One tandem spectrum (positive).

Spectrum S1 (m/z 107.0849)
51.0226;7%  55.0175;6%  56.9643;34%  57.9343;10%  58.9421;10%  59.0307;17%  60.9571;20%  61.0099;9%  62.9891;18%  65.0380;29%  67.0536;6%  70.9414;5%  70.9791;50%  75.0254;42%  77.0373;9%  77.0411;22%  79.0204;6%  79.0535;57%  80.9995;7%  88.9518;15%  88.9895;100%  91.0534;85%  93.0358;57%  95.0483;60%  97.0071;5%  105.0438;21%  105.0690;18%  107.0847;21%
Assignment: Composition C8H11+; not identified further. May be an in-source fragment. Some main peaks are unassigned, so the spectrum may be mixed. Eluted at 0.8 min.

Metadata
Source: Homo sapiens
Mass spectrometer: Orbitrap Fusion Lumos
Preparation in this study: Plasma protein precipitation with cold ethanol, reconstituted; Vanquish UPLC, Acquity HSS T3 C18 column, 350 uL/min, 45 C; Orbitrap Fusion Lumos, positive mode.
Method: C18 HSS T3, positive mode
Material: plasma (NIST RM 8231 suite)
Extract: cold ethanol protein precipitation
Group: suite 1 material B
Project: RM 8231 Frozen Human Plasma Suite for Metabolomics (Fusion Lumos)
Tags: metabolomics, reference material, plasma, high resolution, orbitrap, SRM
